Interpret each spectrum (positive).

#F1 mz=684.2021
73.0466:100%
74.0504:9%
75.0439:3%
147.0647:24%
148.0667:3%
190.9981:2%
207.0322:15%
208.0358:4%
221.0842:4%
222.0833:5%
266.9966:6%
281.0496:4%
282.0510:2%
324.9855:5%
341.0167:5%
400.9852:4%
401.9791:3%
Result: Reads as siloxane background ion. Confidence 0.95. RT = 12.7 min

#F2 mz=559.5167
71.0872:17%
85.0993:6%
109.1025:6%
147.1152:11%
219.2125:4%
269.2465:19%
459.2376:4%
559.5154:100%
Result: Ion formula probably C34H68N2NaO2+. This ion alone may not settle the call. RT = 12.7 min

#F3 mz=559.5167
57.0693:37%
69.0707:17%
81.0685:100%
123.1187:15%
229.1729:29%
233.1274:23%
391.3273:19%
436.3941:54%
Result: The ion is C34H68N2NaO2+. This ion alone may not settle the call. RT = 12.8 min

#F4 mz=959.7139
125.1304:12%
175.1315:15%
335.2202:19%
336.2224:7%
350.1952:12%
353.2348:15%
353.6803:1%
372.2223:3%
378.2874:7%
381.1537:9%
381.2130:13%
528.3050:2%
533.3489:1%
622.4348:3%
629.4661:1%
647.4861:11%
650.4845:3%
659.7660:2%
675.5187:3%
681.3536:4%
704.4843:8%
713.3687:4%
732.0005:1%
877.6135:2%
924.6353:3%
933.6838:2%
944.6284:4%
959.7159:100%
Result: Probably Hex2Cer 40:3;O2, C52H95NO13, as [M+NH4]+. A better scan would help confirm this. Confidence 0.70. RT = 12.7 min.
Assigned peaks: 335.2202 = C20H31O4+; 350.1952 = C19H28NO5+; 353.2348 = C23H31NO2+•; 372.2223 = C15H34NO9+; 378.2874 = C22H38N2O3+•; 381.1537 = C19H25O8+; 381.2130 = C17H33O9+; 647.4861 = C34H67N2O9+; 650.4845 = C34H68NO10+; 675.5187 = C36H71N2O9+; 704.4843 = C36H68N2O11+•; 959.7159 = C52H99N2O13+ precursor

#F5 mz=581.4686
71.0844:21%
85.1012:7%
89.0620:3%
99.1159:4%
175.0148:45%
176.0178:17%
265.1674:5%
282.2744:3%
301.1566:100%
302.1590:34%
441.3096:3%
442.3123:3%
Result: Ion C35H66O4P+, likely [M+H]+ of C35H65O4P; structure open. A better scan would help confirm this. Confidence 0.86. RT = 12.6 min.
Assigned peaks: 85.1012 = C6H13+; 175.0148 = C6H8O4P+; 301.1566 = C15H26O4P+

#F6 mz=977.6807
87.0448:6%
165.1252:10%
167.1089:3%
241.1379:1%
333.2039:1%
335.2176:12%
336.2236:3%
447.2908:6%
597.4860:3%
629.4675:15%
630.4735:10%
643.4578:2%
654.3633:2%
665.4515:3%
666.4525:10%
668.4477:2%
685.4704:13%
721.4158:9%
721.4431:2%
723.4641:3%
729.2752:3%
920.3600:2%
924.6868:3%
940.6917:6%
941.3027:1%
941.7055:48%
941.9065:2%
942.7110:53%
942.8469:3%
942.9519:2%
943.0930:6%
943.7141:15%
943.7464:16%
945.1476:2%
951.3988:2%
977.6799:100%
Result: Precursor loses HCl to 941.7055. Small ions: 87.0448 C4H7O2+. RT = 12.7 min

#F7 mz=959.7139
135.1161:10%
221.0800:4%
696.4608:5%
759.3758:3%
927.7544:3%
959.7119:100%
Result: Probably Hex2Cer 40:3;O2, C52H95NO13, as [M+NH4]+. A better scan would help confirm this. Confidence 0.70. RT = 12.7 min.
Assigned peaks: 135.1161 = C10H15+; 221.0800 = C12H13O4+; 959.7119 = C52H99N2O13+ precursor

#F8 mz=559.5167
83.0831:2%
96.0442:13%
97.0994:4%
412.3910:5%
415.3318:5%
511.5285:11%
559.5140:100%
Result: Ion formula probably C34H68N2NaO2+. This ion alone may not settle the call. RT = 12.7 min

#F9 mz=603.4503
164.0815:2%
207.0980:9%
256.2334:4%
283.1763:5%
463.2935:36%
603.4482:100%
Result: Ion C35H65NaO4P+, likely [M+Na]+ of C35H65O4P; structure open. This ion alone may not settle the call. Confidence 0.88. RT = 12.7 min.
Assigned peaks: 463.2935 = C25H45NaO4P+; 603.4482 = C35H65NaO4P+ precursor

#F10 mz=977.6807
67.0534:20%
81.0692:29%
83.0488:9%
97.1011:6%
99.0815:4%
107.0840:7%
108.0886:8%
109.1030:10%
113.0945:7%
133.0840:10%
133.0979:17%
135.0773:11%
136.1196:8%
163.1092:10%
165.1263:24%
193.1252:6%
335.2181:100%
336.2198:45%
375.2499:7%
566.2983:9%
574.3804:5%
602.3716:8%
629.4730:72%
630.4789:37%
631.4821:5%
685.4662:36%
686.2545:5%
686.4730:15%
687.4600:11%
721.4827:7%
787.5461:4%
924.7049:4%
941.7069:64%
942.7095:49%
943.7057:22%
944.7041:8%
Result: Precursor loses HCl to 941.7069. Small ions: 97.1011 C7H13+, 81.0692 C6H9+, 67.0534 C5H7+. RT = 12.7 min

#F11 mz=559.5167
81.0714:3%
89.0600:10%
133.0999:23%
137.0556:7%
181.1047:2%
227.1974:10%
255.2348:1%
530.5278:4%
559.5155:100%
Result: The ion is C34H68N2NaO2+. This ion alone may not settle the call. RT = 12.7 min

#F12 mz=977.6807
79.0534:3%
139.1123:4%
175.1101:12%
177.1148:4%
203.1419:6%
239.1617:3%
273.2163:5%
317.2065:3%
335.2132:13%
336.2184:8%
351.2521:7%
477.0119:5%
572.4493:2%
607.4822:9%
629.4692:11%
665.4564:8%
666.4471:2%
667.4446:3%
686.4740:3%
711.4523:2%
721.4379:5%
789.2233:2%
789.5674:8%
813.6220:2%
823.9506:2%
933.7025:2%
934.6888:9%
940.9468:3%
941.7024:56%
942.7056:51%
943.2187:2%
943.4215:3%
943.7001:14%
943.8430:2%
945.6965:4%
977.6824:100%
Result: Precursor loses HCl to 941.7024. Small ions: 139.1123 C9H15O+, 79.0534 C6H7+. RT = 12.7 min

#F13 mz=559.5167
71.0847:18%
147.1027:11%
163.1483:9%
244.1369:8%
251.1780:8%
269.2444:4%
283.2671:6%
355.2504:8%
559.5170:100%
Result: Ion C34H68N2NaO2+, likely [M+Na]+ of C34H68N2O2; structure open. This ion alone may not settle the call. Confidence 0.77. RT = 12.7 min.
Assigned peaks: 71.0847 = C5H11+; 163.1483 = C12H19+; 559.5170 = C34H68N2NaO2+ precursor

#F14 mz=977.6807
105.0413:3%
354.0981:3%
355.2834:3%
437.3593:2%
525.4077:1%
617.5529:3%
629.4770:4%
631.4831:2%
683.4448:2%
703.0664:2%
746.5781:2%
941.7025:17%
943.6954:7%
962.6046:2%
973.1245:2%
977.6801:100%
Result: Precursor loses H2S to 943.6954, HCl to 941.7025. RT = 12.7 min

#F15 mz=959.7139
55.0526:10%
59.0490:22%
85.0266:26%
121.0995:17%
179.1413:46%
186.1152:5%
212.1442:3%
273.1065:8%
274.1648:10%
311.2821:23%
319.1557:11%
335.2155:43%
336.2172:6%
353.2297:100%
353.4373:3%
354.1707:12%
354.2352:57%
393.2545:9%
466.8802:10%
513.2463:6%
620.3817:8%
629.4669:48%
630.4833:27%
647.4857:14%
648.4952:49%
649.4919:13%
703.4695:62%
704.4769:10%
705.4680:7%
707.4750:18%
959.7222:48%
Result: Probably Hex2Cer 40:3;O2, C52H95NO13, as [M+NH4]+. A better scan would help confirm this. Confidence 0.70. RT = 12.7 min.
Assigned peaks: 59.0490 = C3H7O+; 273.1065 = C11H17N2O6+; 274.1648 = C13H24NO5+; 319.1557 = C21H21NO2+•; 353.2297 = C15H33N2O7+; 354.1707 = C21H24NO4+; 393.2545 = C25H33N2O2+; 647.4857 = C34H67N2O9+; 649.4919 = C38H67NO7+•; 703.4695 = C36H67N2O11+; 959.7222 = C52H99N2O13+ precursor

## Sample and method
Source: Tunicata
Mass spectrometer: 6545 Q-TOF LC/MS
Preparation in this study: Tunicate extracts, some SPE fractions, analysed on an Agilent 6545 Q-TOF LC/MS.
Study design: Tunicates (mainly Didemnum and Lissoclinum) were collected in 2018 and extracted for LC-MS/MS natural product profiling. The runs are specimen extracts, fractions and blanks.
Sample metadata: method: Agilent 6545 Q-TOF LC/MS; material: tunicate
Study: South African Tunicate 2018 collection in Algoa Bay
